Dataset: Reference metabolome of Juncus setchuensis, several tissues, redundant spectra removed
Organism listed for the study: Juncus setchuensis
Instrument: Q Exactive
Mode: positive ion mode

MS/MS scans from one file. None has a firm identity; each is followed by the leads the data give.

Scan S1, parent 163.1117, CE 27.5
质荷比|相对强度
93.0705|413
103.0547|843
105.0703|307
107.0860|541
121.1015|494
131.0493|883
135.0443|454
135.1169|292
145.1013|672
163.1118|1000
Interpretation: Composition C11H15O+; not identified further. Confidence 1.00.
Assigned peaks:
  93.0705 C7H9+ loss of C4H6O
  103.0547 C8H7+ loss of C3H8O
  105.0703 C8H9+ loss of C3H6O
  107.0860 C8H11+ loss of C3H4O
  121.1015 C9H13+ loss of C2H2O
  135.1169 C10H15+ loss of CO
  145.1013 C11H13+ loss of H2O
  163.1118 precursor
Chance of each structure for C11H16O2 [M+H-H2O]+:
  Dihydroactinidiolide, CC1(C)CCCC2(C)OC(=O)C=C12: 0.04
  3-hydroxy-3,7-dimethyl-2,3a,4,7a-tetrahydro-1H-inden-5-one, CC1=CC(=O)CC2C1CCC2(C)O: 0.04
  CCC(O)C=CC=CC=CC(C)=O (in silico): 0.03
  something else: 0.89

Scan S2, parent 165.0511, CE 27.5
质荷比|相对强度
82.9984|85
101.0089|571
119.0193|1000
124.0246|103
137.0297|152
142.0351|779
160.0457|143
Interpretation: Likely magnesium adduct ion: MgC6H9N2O2+. Confidence 0.76.

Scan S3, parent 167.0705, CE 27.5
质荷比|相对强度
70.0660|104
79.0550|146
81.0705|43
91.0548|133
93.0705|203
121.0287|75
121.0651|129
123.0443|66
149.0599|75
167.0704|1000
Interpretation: Neutral losses: H2O to 149.0599, CH2O2 to 121.0651, C2H6O to 121.0287, C2H2O3 to 93.0705. By mass alone: 123.0443 C7H7O2+, 121.0651 C8H9O+, 93.0705 C7H9+, 91.0548 C7H7+, 81.0705 C6H9+. Often a marker: 91.0548 (benzyl or tropylium); isomers are possible. Formula: undetermined. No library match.

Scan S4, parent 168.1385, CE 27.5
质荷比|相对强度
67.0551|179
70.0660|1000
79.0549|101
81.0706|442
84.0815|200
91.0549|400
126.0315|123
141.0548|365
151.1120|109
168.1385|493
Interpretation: C10H18NO+; most likely C10H17NO as [M+H]+. No structure assigned. Confidence 0.78.
Assigned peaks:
  67.0551 C5H7+
  70.0660 C4H8N+ loss of C6H10O
  79.0549 C6H7+ loss of C4H11NO
  81.0706 C6H9+ loss of C4H9NO
  84.0815 C5H10N+ loss of C5H8O
  91.0549 C7H7+ loss of C3H11NO
  151.1120 C10H15O+ loss of NH3
  168.1385 precursor

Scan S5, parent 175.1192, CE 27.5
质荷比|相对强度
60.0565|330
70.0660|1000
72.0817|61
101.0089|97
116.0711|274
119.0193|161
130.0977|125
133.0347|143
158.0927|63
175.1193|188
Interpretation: [M+H]+ of C6H14N4O2, probably Arginine, NC(N)=NCCCC(N)C(=O)O. Confidence 0.85.
Assigned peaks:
  70.0660 C4H8N+
  72.0817 C4H10N+
  116.0711 C5H10NO2+ loss of CH5N3
  130.0977 C5H12N3O+ loss of CH3NO
  158.0927 C6H12N3O2+ loss of NH3
  175.1193 precursor
Chance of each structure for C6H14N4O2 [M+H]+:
  Arginine, NC(N)=NCCCC(N)C(=O)O: 0.85
  something else: 0.15

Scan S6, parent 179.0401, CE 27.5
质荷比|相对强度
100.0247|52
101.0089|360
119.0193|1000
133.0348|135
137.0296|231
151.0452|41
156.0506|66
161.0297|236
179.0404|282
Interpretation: Neutral losses: H2O to 161.0297, C2H2O to 137.0296, CH2O2 to 133.0348, C2H4O2 to 119.0193. Formula: undetermined. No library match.

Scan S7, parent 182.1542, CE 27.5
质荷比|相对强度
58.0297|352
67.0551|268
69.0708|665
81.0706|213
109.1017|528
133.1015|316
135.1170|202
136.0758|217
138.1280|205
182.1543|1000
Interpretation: C11H20NO+; most likely C11H19NO as [M+H]+. No structure assigned. Confidence 0.84.
Assigned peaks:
  58.0297 C2H4NO+
  67.0551 C5H7+
  69.0708 C5H9+
  81.0706 C6H9+
  109.1017 C8H13+ loss of C3H7NO
  133.1015 C10H13+ loss of CH7NO
  135.1170 C10H15+ loss of CH5NO
  138.1280 C9H16N+ loss of C2H4O
  182.1543 precursor

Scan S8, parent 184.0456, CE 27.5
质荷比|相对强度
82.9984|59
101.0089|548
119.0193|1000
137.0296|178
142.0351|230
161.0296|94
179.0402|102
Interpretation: Likely magnesium adduct ion: MgC6H10NO4+. Confidence 0.63.

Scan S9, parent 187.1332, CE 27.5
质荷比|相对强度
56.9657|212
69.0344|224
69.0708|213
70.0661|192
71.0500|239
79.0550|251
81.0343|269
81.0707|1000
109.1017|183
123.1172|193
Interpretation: Neutral losses: CH2O2 + H2O to 123.1172. By mass alone: 123.1172 C9H15+, 109.1017 C8H13+. Formula: undetermined. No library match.

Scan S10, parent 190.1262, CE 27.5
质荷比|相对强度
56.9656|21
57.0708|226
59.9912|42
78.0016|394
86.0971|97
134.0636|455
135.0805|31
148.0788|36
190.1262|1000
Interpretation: C9H20NOS+; most likely C9H19NOS as [M+H]+. No structure assigned. Confidence 0.85.
Assigned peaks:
  57.0708 C4H9+
  59.9912 CH2NS+
  78.0016 CH4NOS+
  86.0971 C5H12N+
  134.0636 C5H12NOS+ loss of C4H8
  148.0788 C6H14NOS+ loss of C3H6
  190.1262 precursor

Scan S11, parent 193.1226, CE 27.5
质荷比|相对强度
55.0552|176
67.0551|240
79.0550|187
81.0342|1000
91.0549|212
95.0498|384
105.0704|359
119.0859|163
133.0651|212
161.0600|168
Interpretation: Best ion formula, uncertain: C12H17O2+. This spectrum alone may not be enough to confirm it. Confidence 0.84.
Assigned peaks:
  55.0552 C4H7+
  67.0551 C5H7+
  79.0550 C6H7+
  81.0342 C5H5O+
  91.0549 C7H7+
  95.0498 C6H7O+ loss of C6H10O
  105.0704 C8H9+ loss of C4H8O2
  119.0859 C9H11+ loss of C3H6O2
  133.0651 C9H9O+ loss of C3H8O
Chance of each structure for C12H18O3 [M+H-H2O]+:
  2-furan-octanoic acid, O=C(O)CCCCCCCc1ccco1: 0.32
  something else: 0.68

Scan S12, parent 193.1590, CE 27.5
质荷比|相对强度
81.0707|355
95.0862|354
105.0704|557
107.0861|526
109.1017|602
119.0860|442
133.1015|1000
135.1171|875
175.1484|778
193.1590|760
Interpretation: C13H21O+; most likely C13H20O as [M+H]+. No structure assigned. Confidence 0.76.
Assigned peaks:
  81.0707 C6H9+
  95.0862 C7H11+ loss of C6H10O
  105.0704 C8H9+ loss of C5H12O
  107.0861 C8H11+ loss of C5H10O
  109.1017 C8H13+ loss of C5H8O
  119.0860 C9H11+ loss of C4H10O
  133.1015 C10H13+ loss of C3H8O
  135.1171 C10H15+ loss of C3H6O
  175.1484 C13H19+ loss of H2O
  193.1590 precursor
Chance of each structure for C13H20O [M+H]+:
  Ionone, CC(=O)C=CC1C(C)=CCCC1(C)C: 0.09
  1-(3-methyl-6-prop-1-en-2-ylcyclohex-2-en-1-yl)propan-2-one, C=C(C)C1CCC(C)=CC1CC(C)=O: 0.05
  pseudoionone, CC(=O)C=CC=C(C)CCC=C(C)C: 0.04
  something else: 0.82

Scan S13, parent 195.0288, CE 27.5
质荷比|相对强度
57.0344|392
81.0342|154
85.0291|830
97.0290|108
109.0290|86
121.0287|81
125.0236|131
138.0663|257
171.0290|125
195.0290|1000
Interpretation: Composition C9H7O5+; not identified further.

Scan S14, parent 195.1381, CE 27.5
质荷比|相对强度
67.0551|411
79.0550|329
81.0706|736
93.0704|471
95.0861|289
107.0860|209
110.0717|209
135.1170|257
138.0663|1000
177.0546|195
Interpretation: Composition C12H19O2+; not identified further. Confidence 1.00.
Assigned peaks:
  67.0551 C5H7+
  79.0550 C6H7+
  81.0706 C6H9+
  93.0704 C7H9+
  95.0861 C7H11+
  107.0860 C8H11+ loss of C4H8O2
  135.1170 C10H15+ loss of C2H4O2

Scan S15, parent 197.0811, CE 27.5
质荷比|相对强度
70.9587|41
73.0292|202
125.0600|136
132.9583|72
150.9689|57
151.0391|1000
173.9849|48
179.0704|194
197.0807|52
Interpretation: Tentatively beta-Hydroxypropiovanillone, COc1cc(C(=O)CCO)ccc1O (C10H12O4, [M+H]+). Confidence 0.62.
Assigned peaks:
  73.0292 C3H5O2+
  125.0600 C7H9O2+ loss of C3H4O2
  151.0391 C8H7O3+ loss of C2H6O
  179.0704 C10H11O3+ loss of H2O
  197.0807 precursor
Chance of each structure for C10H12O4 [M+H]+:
  beta-Hydroxypropiovanillone, COc1cc(C(=O)CCO)ccc1O: 0.62
  something else: 0.38

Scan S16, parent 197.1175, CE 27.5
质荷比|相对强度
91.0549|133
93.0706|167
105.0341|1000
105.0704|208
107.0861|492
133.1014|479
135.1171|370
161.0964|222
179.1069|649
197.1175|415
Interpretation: Tentatively Loliolide, CC1(C)CC(O)CC2(C)OC(=O)C=C12 (C11H16O3, [M+H]+). Confidence 0.70.
Assigned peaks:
  91.0549 C7H7+
  93.0706 C7H9+
  105.0341 C7H5O+ loss of C4H12O2
  105.0704 C8H9+ loss of C3H8O3
  107.0861 C8H11+ loss of C3H6O3
  133.1014 C10H13+ loss of CH2O2 + H2O
  135.1171 C10H15+ loss of CH2O3
  161.0964 C11H13O+ loss of 2 H2O
  179.1069 C11H15O2+ loss of H2O
  197.1175 precursor
Chance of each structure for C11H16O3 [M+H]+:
  Loliolide, CC1(C)CC(O)CC2(C)OC(=O)C=C12: 0.70
  CC1C2CC(C1CO)C1C(=O)OCC21: 0.05
  something else: 0.25

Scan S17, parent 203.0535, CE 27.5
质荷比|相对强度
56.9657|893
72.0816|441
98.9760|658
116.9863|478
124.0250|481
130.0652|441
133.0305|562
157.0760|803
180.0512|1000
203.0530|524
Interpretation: Formula: undetermined. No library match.

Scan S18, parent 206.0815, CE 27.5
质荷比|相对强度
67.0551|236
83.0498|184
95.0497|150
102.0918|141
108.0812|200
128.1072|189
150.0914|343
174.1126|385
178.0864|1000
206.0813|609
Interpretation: Best ion formula, uncertain: C11H12NO3+. Confidence 0.78.
Assigned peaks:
  67.0551 C5H7+
  83.0498 C5H7O+
  95.0497 C6H7O+
  108.0812 C7H10N+ loss of C4H2O3
  150.0914 C9H12NO+ loss of C2O2
  178.0864 C10H12NO2+ loss of CO
  206.0813 precursor

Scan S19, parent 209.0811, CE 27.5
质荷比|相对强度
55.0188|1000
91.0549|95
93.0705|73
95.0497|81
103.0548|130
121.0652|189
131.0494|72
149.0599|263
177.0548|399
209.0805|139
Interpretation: [M+H]+ of C11H12O4, probably Sinapaldehyde, COc1cc(C=CC=O)cc(OC)c1O. Confidence 0.81.
Assigned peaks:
  55.0188 C3H3O+
  91.0549 C7H7+ benzyl/tropylium
  93.0705 C7H9+
  95.0497 C6H7O+
  103.0548 C8H7+
  121.0652 C8H9O+ loss of C3H4O3
  131.0494 C9H7O+ loss of C2H6O3
  149.0599 C9H9O2+ loss of C2H4O2
  177.0548 C10H9O3+ feruloyl acylium
  209.0805 precursor
Chance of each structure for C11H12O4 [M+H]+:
  Sinapaldehyde, COc1cc(C=CC=O)cc(OC)c1O: 0.81
  something else: 0.19

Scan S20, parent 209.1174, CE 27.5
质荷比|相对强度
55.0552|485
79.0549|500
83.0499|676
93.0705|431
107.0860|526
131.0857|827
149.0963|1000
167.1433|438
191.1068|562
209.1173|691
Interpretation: Tentatively 12-hydroxyjasmonic acid, O=C(O)CC1CCC(=O)C1CC=CCCO or a related isomer (C12H18O4, [M+H-H2O]+). Confidence 0.62.
Assigned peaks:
  55.0552 C4H7+
  79.0549 C6H7+
  83.0499 C5H7O+
  93.0705 C7H9+
  107.0860 C8H11+
  131.0857 C10H11+ loss of C2H6O3
  149.0963 C10H13O+ loss of C2H4O2
  191.1068 C12H15O2+ loss of H2O
  209.1173 precursor
Chance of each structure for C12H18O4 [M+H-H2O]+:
  12-hydroxyjasmonic acid, O=C(O)CC1CCC(=O)C1CC=CCCO: 0.22
  4'-hydroxyjasmonic acid, CC(O)C=CCC1C(=O)CCC1CC(=O)O: 0.06
  something else: 0.72

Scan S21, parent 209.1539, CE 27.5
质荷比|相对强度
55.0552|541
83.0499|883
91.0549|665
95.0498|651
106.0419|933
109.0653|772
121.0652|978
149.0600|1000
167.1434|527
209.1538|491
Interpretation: C13H21O2+; most likely C13H20O2 as [M+H]+. No structure assigned. Confidence 0.79.
Assigned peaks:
  55.0552 C4H7+
  83.0499 C5H7O+
  91.0549 C7H7+
  95.0498 C6H7O+
  106.0419 C7H6O+•
  109.0653 C7H9O+
  121.0652 C8H9O+ loss of C5H12O
  167.1434 C11H19O+ loss of C2H2O
  209.1538 precursor
Chance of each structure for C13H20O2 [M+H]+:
  CC(=O)C=CC12OC1(C)CCCC2(C)C: 0.10
  hydroxy-beta-ionone, CC(=O)C=CC1=C(C)CC(O)CC1(C)C: 0.06
  something else: 0.84

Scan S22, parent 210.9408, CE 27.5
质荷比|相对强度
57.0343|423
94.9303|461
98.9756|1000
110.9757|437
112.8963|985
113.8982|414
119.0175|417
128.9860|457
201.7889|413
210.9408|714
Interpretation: Likely inorganic or metal-containing ion. Confidence 0.65.

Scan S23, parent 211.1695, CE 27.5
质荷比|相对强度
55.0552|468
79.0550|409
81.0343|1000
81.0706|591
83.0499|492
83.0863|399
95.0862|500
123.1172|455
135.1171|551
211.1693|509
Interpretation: Best ion formula, uncertain: C13H23O2+. This spectrum alone may not be enough to confirm it. Confidence 0.71.
Assigned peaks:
  55.0552 C4H7+
  79.0550 C6H7+
  81.0343 C5H5O+
  81.0706 C6H9+
  83.0499 C5H7O+
  83.0863 C6H11+
  95.0862 C7H11+
  123.1172 C9H15+ loss of C4H8O2
  135.1171 C10H15+ loss of C3H8O2
  211.1693 precursor

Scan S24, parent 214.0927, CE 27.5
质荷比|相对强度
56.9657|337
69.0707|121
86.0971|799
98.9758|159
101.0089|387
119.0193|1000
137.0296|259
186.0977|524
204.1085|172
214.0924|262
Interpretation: Neutral losses: CO to 186.0977. Formula: undetermined. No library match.

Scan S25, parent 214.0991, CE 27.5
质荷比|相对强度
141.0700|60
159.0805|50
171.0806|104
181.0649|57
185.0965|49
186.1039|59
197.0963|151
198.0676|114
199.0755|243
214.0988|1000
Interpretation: Likely calcium adduct ion: CaC8H18N2O2+. Confidence 0.72.

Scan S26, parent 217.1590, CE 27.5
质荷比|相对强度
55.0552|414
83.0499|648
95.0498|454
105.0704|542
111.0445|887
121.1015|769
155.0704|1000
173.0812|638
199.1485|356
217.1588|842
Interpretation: Composition C15H21O+; not identified further. Confidence 1.00.
Assigned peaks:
  55.0552 C4H7+
  83.0499 C5H7O+
  95.0498 C6H7O+
  105.0704 C8H9+
  121.1015 C9H13+ loss of C6H8O
  199.1485 C15H19+ loss of H2O
  217.1588 precursor

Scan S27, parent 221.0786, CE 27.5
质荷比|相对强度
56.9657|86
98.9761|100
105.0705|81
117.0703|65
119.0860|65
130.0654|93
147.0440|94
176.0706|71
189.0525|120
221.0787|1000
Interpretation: Best ion formula, uncertain: C10H14NaO4+. Confidence 0.76.
Assigned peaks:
  105.0705 C8H9+
  117.0703 C9H9+
  119.0860 C9H11+
  147.0440 C9H7O2+ loss of CH7NaO2
  189.0525 C9H10NaO3+ loss of CH4O
  221.0787 precursor

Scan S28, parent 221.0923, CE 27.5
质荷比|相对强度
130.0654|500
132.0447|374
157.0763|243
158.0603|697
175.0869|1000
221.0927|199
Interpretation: Tentatively Oxindolylalanine, NC(CC1C(=O)Nc2ccccc21)C(=O)O (C11H12N2O3, [M+H]+). Confidence 0.64.
Assigned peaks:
  130.0654 C9H8N+ loss of C2H5NO3
  132.0447 C8H6NO+ loss of C3H7NO2
  157.0763 C10H9N2+ loss of CH2O2 + H2O
  158.0603 C10H8NO+ loss of CH5NO2
  175.0869 C10H11N2O+ loss of CH2O2
  221.0927 precursor
Chance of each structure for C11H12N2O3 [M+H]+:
  Oxindolylalanine, NC(CC1C(=O)Nc2ccccc21)C(=O)O: 0.64
  O=C(O)C1CC2c3ccccc3NOC2N1: 0.04
  2-(3-amino-2-oxo-3,4-dihydro-1H-quinolin-4-yl)acetic acid, NC1C(=O)Nc2ccccc2C1CC(=O)O: 0.04
  O=C(O)C1CC2(O)c3ccccc3NC2N1: 0.03
  something else: 0.25

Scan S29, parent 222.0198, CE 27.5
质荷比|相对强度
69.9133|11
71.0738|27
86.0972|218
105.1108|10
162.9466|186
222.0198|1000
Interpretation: [M+K]+ of C5H13NO4S, probably choline sulfate, C[N+](C)(C)CCOS(=O)(=O)[O-]. Confidence 0.74.
Assigned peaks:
  86.0972 C5H12N+
  162.9466 C2H4KO4S+ loss of C3H9N
  222.0198 precursor
Chance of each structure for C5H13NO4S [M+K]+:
  choline sulfate, C[N+](C)(C)CCOS(=O)(=O)[O-]: 0.74
  something else: 0.26

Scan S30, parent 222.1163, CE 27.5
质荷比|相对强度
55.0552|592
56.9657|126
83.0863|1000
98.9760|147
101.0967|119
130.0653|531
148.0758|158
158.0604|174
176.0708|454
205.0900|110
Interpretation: Best ion formula, uncertain: C9H20NO3S+. This spectrum alone may not be enough to confirm it. Confidence 0.72.
Assigned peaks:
  55.0552 C4H7+
  83.0863 C6H11+
  101.0967 C6H13O+
  205.0900 C9H17O3S+ loss of NH3

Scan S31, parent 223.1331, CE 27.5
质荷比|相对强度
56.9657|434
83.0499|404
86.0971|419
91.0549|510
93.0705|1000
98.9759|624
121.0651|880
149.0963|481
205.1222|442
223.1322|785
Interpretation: Neutral losses: H2O to 205.1222. By mass alone: 149.0963 C10H13O+, 121.0651 C8H9O+, 93.0705 C7H9+, 91.0549 C7H7+, 86.0971 C5H12N+. Often a marker: 91.0549 (benzyl or tropylium), 86.0971 (leucine or isoleucine immonium); isomers are possible. Formula: undetermined. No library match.

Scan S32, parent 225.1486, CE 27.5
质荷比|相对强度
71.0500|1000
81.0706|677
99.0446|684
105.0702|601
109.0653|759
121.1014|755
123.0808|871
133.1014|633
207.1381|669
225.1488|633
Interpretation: C13H21O3+; most likely C13H20O3 as [M+H]+. No structure assigned. Confidence 0.78.
Assigned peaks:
  71.0500 C4H7O+
  81.0706 C6H9+
  99.0446 C5H7O2+
  105.0702 C8H9+
  109.0653 C7H9O+
  121.1014 C9H13+
  123.0808 C8H11O+
  133.1014 C10H13+ loss of C3H8O3
  207.1381 C13H19O2+ loss of H2O
  225.1488 precursor

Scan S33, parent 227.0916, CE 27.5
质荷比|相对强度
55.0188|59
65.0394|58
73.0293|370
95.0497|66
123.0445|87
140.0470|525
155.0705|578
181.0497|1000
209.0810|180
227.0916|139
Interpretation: [M+H]+ of C11H14O5, probably COc1cc(C(=O)CCO)cc(OC)c1O. Class: Organooxygen compounds. Confidence 0.72.
Assigned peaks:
  55.0188 C3H3O+
  65.0394 C5H5+
  73.0293 C3H5O2+
  95.0497 C6H7O+
  123.0445 C7H7O2+
  140.0470 C7H8O3+•
  155.0705 C8H11O3+ loss of C3H4O2
  181.0497 C9H9O4+ loss of C2H6O
  209.0810 C11H13O4+ loss of H2O
  227.0916 precursor
Chance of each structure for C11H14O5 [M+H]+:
  COc1cc(C(=O)CCO)cc(OC)c1O: 0.72
  something else: 0.28

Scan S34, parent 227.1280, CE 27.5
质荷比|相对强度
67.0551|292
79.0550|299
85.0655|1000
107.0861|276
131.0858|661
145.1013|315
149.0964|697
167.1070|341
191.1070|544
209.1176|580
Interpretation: [M+H]+ of C12H18O4, probably 12-hydroxyjasmonic acid, O=C(O)CC1CCC(=O)C1CC=CCCO. Confidence 0.88.
Assigned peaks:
  67.0551 C5H7+
  79.0550 C6H7+
  85.0655 C5H9O+
  107.0861 C8H11+
  131.0858 C10H11+ loss of C2H8O4
  145.1013 C11H13+ loss of CH6O4
  149.0964 C10H13O+ loss of C2H6O3
  167.1070 C10H15O2+ loss of C2H4O2
  191.1070 C12H15O2+ loss of 2 H2O
  209.1176 C12H17O3+ loss of H2O
Chance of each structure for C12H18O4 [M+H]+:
  12-hydroxyjasmonic acid, O=C(O)CC1CCC(=O)C1CC=CCCO: 0.88
  5-[2-(5-acetyloxolan-2-yl)ethyl]oxolan-2-one, CC(=O)C1CCC(CCC2CCC(=O)O2)O1: 0.03
  something else: 0.09
